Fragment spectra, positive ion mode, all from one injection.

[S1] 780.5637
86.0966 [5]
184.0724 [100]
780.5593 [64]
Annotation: Probably SM 38:7;O3, C43H75N2O7P, as [M+NH4]+. It comes off at 3.8 min.
Peak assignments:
- m/z 780.5593 C43H79N3O7P+ (precursor)
- m/z 86.0966 C5H12N+

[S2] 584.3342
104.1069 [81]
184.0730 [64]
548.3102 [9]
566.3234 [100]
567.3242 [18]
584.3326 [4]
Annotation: C30H51NO8P+; most likely C30H50NO8P as [M+H]+. No structure assigned. It comes off at 6.5 min.
Peak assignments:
- m/z 584.3326 C30H51NO8P+ (precursor)
- m/z 566.3234 C30H49NO7P+ loss of H2O
- m/z 548.3102 C30H47NO6P+ loss of 2 H2O
- m/z 184.0730 C5H15NO4P+
- m/z 104.1069 C5H14NO+

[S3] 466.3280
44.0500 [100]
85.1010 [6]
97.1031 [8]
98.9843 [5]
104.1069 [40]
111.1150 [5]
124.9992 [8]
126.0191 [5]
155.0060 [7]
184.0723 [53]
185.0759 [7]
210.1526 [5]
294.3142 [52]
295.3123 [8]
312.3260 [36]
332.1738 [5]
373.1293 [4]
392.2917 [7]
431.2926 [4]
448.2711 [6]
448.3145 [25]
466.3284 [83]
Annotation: Best ion formula, uncertain: C23H49NO6P+. It comes off at 6.5 min.
Peak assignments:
- m/z 466.3284 C23H49NO6P+ (precursor)
- m/z 431.2926 C23H44O5P+ loss of H2O + NH3
- m/z 392.2917 C20H43NO4P+ loss of C3H6O2
- m/z 312.3260 C20H42NO+
- m/z 294.3142 C20H40N+
- m/z 184.0723 C5H15NO4P+
- m/z 126.0191 C5H4NO3+
- m/z 124.9992 C2H6O4P+
- m/z 104.1069 C5H14NO+
- m/z 98.9843 H4O4P+
- m/z 85.1010 C6H13+
- m/z 44.0500 C2H6N+

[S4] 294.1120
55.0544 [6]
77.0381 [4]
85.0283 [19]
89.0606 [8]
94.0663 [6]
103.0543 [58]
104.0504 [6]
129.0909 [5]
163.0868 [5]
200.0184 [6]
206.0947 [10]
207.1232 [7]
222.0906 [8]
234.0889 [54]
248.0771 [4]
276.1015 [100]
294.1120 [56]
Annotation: [M+H]+ of C18H15NO3, probably oxaprozin, O=C(O)CCc1nc(-c2ccccc2)c(-c2ccccc2)o1. Likely class: Azoles. It comes off at 1.5 min.
Chance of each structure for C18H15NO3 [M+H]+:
- oxaprozin, O=C(O)CCc1nc(-c2ccccc2)c(-c2ccccc2)o1: 88%
- other: 12%
Peak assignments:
- m/z 294.1120 C18H16NO3+ (precursor)
- m/z 276.1015 C18H14NO2+ loss of H2O
- m/z 222.0906 C15H12NO+ loss of C3H4O2
- m/z 104.0504 C7H6N+
- m/z 103.0543 C8H7+
- m/z 85.0283 C4H5O2+
- m/z 77.0381 C6H5+ phenyl
- m/z 55.0544 C4H7+

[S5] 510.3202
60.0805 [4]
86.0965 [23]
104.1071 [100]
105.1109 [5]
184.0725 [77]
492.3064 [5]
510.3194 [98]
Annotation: Tentatively the lipid LPC 16:1;O (C24H48NO8P, [M+H]+). It comes off at 6.6 min.
Peak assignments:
- m/z 510.3194 C24H49NO8P+ (precursor)
- m/z 492.3064 C24H47NO7P+ loss of H2O
- m/z 184.0725 C5H15NO4P+
- m/z 104.1071 C5H14NO+
- m/z 86.0965 C5H12N+
- m/z 60.0805 C3H10N+

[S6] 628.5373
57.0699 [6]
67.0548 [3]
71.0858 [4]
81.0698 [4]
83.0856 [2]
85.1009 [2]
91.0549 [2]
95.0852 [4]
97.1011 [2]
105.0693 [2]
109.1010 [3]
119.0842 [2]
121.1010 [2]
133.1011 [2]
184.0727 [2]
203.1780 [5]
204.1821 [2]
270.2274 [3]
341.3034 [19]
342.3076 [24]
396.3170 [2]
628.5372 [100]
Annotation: Best ion formula, uncertain: C41H71O4+. The selected precursor is its M+1 isotope peak. It comes off at 7.0 min.

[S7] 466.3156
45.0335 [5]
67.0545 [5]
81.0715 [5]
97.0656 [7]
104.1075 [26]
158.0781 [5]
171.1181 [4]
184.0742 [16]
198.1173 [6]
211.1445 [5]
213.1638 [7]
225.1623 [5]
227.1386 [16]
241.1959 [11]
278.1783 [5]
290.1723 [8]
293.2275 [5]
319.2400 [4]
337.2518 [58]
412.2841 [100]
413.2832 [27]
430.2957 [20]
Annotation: [M+H]+ of C26H43NO6, probably glycocholic acid, CC(CCC(=O)NCC(=O)O)C1CCC2C3C(O)CC4CC(O)CCC4(C)C3CC(O)C12C. Likely class: Steroids and steroid derivatives. It comes off at 7.4 min.
Chance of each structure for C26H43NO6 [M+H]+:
- glycocholic acid, CC(CCC(=O)NCC(=O)O)C1CCC2C3C(O)CC4CC(O)CCC4(C)C3CC(O)C12C: 81%
- CC(CCC(=O)NCC(=O)O)C1CCC2C3(O)CCC4CC(O)CCC4(C)C3CC(O)C12C: 5%
- other: 14%
Peak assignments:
- m/z 430.2957 C26H40NO4+ loss of 2 H2O
- m/z 412.2841 C26H38NO3+ loss of 3 H2O
- m/z 337.2518 C24H33O+
- m/z 319.2400 C24H31+
- m/z 241.1959 C18H25+
- m/z 225.1623 C17H21+
- m/z 213.1638 C16H21+
- m/z 184.0742 C9H12O4+•
- m/z 104.1075 C5H14NO+
- m/z 97.0656 C6H9O+
- m/z 67.0545 C5H7+
- m/z 45.0335 C2H5O+

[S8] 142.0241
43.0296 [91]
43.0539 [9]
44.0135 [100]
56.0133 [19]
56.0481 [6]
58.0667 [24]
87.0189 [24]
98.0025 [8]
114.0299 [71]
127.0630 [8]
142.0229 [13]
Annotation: Best ion formula, uncertain: C4H4N3O3+. It comes off at 7.4 min.
Chance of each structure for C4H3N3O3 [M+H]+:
- 4,6-dioxo-1H-1,3,5-triazine-2-carbaldehyde, O=Cc1nc(=O)[nH]c(=O)[nH]1: 44%
- NC1=NC(=O)NC(=O)C1=O (in silico): 3%
- other: 53%
Peak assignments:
- m/z 114.0299 C3H4N3O2+ loss of CO
- m/z 87.0189 C2H3N2O2+ loss of C2HNO
- m/z 56.0133 C2H2NO+ loss of C2H2N2O2
- m/z 44.0135 CH2NO+ loss of C3H2N2O2

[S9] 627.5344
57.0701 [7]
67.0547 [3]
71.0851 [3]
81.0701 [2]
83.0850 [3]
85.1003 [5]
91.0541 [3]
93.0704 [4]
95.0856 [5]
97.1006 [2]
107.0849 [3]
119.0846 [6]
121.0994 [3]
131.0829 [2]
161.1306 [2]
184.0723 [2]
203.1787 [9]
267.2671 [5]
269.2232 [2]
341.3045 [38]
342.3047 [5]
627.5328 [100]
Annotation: C41H71O4+; most likely C41H72O5 as [M+H-H2O]+. No structure assigned. Likely class: Glycerolipids. It comes off at 6.6 min.
Peak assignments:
- m/z 627.5328 C41H71O4+ (precursor)
- m/z 341.3045 C21H41O3+
- m/z 267.2671 C18H35O+
- m/z 203.1787 C15H23+
- m/z 119.0846 C9H11+
- m/z 107.0849 C8H11+
- m/z 97.1006 C7H13+
- m/z 95.0856 C7H11+
- m/z 93.0704 C7H9+
- m/z 91.0541 C7H7+
- m/z 85.1003 C6H13+
- m/z 83.0850 C6H11+
- m/z 81.0701 C6H9+
- m/z 71.0851 C5H11+
- m/z 67.0547 C5H7+
- m/z 57.0701 C4H9+

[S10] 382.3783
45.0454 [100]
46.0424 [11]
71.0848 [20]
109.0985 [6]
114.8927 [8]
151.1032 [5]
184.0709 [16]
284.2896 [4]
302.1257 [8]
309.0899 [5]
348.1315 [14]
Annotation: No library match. Tentative formulas, best first: C23H48N3O+ (score 0.22, explains 37%). Low-mass fragments fit 71.0848 C5H11+. It comes off at 7.5 min.

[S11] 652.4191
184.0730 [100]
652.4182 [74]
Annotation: Best ion formula, uncertain: C32H63NO10P+. It comes off at 5.9 min.
Peak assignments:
- m/z 652.4182 C32H63NO10P+ (precursor)
- m/z 184.0730 C5H15NO4P+

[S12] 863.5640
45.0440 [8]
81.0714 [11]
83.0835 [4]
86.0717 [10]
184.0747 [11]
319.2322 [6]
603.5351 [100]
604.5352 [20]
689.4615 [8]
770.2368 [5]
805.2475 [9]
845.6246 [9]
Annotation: C45H84O13P+; most likely C45H83O13P as [M+H]+. No structure assigned. It comes off at 7.2 min.
Peak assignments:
- m/z 689.4615 C33H70O12P+
- m/z 603.5351 C39H71O4+

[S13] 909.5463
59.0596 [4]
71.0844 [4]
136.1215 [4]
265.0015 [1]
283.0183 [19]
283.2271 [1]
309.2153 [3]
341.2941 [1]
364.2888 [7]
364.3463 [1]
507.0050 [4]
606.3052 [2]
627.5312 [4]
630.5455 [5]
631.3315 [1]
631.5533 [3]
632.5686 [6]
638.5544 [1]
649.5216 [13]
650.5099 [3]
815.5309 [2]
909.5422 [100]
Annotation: Probably PI 38:4, C47H83O13P, as [M+Na]+. It comes off at 7.1 min.
Peak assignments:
- m/z 909.5422 C47H83NaO13P+ (precursor)
- m/z 283.2271 C17H31O3+
- m/z 283.0183 C6H13NaO9P+

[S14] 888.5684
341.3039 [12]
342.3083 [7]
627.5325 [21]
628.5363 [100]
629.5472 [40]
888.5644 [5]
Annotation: Probably PI 38:4, C47H83O13P, as [M+H]+. The selected precursor is its M+1 isotope peak. It comes off at 6.9 min.

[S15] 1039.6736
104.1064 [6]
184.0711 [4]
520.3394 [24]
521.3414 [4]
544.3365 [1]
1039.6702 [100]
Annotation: Best ion formula, uncertain: C52H101N2O14P2+. It comes off at 6.2 min.

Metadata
Organism or sample type: Homo sapiens
Instrument: 6545 Q-TOF LC/MS
Data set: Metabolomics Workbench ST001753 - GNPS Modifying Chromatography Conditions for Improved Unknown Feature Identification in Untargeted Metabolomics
